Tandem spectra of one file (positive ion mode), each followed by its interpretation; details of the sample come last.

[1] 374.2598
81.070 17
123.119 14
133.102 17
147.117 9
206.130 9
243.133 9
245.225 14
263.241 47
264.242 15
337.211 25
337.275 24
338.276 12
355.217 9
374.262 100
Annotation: No confident match or formula. RT 6.7 min.

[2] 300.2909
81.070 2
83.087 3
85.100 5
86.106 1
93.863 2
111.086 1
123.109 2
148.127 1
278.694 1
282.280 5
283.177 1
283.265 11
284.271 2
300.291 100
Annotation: Tentatively Palmitoylethanolamide, CCCCCCCCCCCCCCCC(=O)NCCO or a related isomer (C18H37NO2, [M+H]+). Estimated probability 0.58. RT 6.6 min.
Structure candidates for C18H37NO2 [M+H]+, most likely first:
Palmitoylethanolamide, CCCCCCCCCCCCCCCC(=O)NCCO: 38%
none of these: 62%
Peak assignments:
81.070 C6H9+
83.087 C6H11+
85.100 C6H13+
282.280 C18H36NO+ (loss of H2O)
283.265 C18H35O2+ (loss of NH3)
300.291 C18H38NO2+ (precursor)

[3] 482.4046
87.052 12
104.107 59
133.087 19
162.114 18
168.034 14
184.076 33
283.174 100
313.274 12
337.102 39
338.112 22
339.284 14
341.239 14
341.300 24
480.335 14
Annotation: Small ions: 104.107 C5H14NO+. RT 6.7 min.

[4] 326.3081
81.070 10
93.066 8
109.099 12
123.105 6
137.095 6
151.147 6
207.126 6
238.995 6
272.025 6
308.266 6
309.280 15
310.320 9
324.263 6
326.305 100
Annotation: Ion formula probably C20H40NO2+. RT 6.8 min.

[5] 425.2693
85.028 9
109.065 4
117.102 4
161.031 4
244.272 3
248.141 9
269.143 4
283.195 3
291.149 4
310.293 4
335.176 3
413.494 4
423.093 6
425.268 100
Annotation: Ion formula probably C27H37O4+. This scan alone may not settle the call. RT 6.6 min.

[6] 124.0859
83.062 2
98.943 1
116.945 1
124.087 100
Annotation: Ion formula probably C6H10N3+. This scan alone may not settle the call. RT 6.7 min.

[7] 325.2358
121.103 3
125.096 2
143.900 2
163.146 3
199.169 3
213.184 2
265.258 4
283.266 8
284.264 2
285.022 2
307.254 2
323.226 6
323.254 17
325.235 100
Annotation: Composition C17H34NaO4+; not identified further. This ion alone may not settle the call. RT 6.4 min.

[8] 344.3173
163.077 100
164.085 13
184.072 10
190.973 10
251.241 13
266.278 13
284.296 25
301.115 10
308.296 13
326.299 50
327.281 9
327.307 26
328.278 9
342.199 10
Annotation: Ion formula probably C20H42NO3+. Much of the strong signal is not assigned to this ion. RT 6.4 min.

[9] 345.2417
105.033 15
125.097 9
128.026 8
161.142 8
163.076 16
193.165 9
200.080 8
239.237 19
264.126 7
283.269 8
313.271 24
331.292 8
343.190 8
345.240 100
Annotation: Composition C20H34NaO3+; not identified further. This ion alone may not settle the call. RT 7.0 min.

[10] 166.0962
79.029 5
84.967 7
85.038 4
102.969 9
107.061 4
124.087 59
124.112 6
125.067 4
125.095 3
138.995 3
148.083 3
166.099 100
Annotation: Ion C8H12N3O+, likely [M+H]+ of C8H11N3O; structure open. This scan alone may not settle the call. Estimated probability 0.80. RT 6.9 min.
Peak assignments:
79.029 C4H3N2+ (loss of C4H9NO)
107.061 C6H7N2+ (loss of C2H5NO)
124.087 C6H10N3+ (loss of C2H2O)
166.099 C8H12N3O+ (precursor)

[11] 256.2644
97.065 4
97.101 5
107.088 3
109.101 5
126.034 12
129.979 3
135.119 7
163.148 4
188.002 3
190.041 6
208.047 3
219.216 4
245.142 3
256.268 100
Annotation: Small ions: 97.101 C7H13+. RT 7.0 min.

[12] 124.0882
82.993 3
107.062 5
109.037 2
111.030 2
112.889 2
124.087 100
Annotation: Composition C6H10N3+; not identified further. This scan alone may not settle the call. RT 6.9 min.

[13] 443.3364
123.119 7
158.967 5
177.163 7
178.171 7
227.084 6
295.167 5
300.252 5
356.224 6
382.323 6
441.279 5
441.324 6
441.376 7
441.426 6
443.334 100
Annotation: Ion formula probably C23H48NaO6+. This ion alone may not settle the call. RT 6.5 min.

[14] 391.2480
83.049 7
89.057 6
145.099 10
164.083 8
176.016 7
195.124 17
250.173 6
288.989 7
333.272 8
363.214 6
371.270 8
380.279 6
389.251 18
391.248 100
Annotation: Ion formula probably C21H36NaO5+. This ion alone may not settle the call. RT 6.8 min.

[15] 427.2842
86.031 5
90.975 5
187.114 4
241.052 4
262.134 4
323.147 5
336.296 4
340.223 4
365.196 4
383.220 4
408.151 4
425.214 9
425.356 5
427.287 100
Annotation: Ion formula probably C25H40NaO4+. This scan alone may not settle the call. RT 6.8 min.

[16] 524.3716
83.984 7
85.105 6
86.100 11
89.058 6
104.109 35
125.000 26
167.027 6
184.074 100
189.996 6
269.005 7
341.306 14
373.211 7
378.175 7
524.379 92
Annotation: Small ions: 104.109 C5H14NO+, 89.058 C4H9O2+. Ranked ion formulas (unconfirmed): C26H55NO7P+ 0.20. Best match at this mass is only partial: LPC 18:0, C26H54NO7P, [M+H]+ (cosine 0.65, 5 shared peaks). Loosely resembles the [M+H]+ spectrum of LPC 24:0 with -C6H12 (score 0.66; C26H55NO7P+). RT 7.0 min.

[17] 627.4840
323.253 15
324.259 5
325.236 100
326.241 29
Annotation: Ion formula probably C34H68NaO8+. Estimated probability 0.76. RT 6.4 min.
Peak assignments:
323.253 C18H36NaO3+

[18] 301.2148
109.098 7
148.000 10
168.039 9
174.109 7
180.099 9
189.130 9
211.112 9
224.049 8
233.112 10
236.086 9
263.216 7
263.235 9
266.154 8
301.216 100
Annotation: Ion formula probably C20H29O2+. This scan alone may not settle the call. RT 6.8 min.

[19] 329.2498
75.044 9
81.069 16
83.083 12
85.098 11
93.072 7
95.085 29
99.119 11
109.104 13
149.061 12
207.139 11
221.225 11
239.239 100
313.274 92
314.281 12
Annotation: Composition C22H33O2+; not identified further. This scan alone may not settle the call. RT 7.0 min.

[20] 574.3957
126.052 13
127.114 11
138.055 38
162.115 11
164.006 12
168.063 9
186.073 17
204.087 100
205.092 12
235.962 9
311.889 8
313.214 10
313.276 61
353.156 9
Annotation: Ion formula probably C30H56NO9+. Estimated probability 0.76. RT 6.5 min.
Peak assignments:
138.055 C7H8NO2+
204.087 C8H14NO5+
313.214 C21H29O2+
313.276 C19H37O3+

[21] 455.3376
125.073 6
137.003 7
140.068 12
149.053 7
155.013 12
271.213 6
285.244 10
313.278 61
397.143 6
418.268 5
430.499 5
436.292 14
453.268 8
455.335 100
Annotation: Ion formula probably C24H48NaO6+. This scan alone may not settle the call. RT 6.4 min.

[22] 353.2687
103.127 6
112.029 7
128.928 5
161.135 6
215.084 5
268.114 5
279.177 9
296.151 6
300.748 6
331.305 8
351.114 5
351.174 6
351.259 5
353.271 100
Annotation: Ion formula probably C21H37O4+. This scan alone may not settle the call. RT 6.9 min.

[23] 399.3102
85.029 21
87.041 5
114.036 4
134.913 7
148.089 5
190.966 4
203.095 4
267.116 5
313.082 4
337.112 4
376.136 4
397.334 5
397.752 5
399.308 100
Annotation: Ion formula probably C21H44NaO5+. This ion alone may not settle the call. RT 6.5 min.

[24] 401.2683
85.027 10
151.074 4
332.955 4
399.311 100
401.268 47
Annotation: Composition C23H38NaO4+; not identified further. This ion alone may not settle the call. RT 6.7 min.

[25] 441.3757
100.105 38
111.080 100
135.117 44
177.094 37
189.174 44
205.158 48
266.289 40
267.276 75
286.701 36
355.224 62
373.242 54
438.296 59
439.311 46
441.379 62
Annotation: Unassigned. RT 6.5 min.

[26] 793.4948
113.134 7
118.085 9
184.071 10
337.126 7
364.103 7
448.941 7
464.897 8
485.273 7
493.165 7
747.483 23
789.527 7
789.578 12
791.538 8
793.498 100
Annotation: Losses from the precursor: CH2O2 to 747.483. Small ions: 118.085 C5H12NO2+, 113.134 C8H17+. RT 6.5 min.

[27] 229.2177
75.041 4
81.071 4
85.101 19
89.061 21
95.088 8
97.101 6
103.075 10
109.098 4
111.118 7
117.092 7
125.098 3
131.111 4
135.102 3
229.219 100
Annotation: Ion C14H29O2+, likely [M+H]+ of C14H28O2; structure open. Estimated probability 0.94. RT 6.8 min.
Peak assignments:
81.071 C6H9+
85.101 C6H13+
97.101 C7H13+
103.075 C5H11O2+
111.118 C8H15+
117.092 C6H13O2+
125.098 C8H13O+
229.219 C14H29O2+ (precursor)

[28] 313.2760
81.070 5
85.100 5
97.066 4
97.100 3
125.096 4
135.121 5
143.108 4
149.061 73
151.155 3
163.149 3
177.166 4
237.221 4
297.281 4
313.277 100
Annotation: Ion formula probably C19H37O3+. This scan alone may not settle the call. RT 7.0 min.

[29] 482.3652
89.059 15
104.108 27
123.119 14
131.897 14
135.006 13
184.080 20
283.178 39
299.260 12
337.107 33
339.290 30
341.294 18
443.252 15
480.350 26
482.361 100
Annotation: Composition C24H53NO6P+; not identified further. This scan alone may not settle the call. RT 6.7 min.

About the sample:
Species: Homo sapiens
MS platform: impact
Preparation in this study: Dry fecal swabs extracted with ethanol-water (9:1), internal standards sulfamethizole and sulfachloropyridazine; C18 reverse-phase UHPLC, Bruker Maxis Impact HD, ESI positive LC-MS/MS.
Run details: time: day 6; clinical group: healthy; method: C18 reverse phase, ESI positive, Maxis Impact HD; material: feces; extract: ethanol-water (9:1)
Dataset: Malawi Legume Study
Keywords: Stool, metabolomics
